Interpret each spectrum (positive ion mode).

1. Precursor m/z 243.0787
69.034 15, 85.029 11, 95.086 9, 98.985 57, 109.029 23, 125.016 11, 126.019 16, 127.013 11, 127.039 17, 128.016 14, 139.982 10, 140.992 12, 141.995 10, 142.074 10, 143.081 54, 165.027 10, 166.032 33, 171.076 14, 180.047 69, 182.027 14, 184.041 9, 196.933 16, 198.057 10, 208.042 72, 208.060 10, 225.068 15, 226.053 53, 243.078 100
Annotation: Likely iron adduct ion: FeC9H19N2O2+. Retention 1.4 min.

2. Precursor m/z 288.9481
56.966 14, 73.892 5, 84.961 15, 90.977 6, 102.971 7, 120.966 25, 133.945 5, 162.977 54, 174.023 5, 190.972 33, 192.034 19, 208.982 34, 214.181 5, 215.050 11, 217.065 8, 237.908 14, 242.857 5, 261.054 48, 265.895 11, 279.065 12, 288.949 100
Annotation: [M+Na]+ of C3H8O10P2; best candidate, uncertain: 2,3-Bisphosphoglyceric acid, O=C(O)C(COP(=O)(O)O)OP(=O)(O)O. Retention 1.4 min.

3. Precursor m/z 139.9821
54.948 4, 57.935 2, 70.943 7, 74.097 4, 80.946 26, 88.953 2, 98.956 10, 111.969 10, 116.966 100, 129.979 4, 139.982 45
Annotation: Likely inorganic or metal-containing ion. Retention 1.4 min.

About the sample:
Sample origin: Mus musculus
Instrument: Q Exactive Plus
Extract: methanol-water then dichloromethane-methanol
Treatment: uninfected control
Material: lung tissue
Method: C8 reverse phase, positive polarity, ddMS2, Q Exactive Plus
Latitude and longitude as deposited: 35.19 N, 97.44 W
Health: healthy
Data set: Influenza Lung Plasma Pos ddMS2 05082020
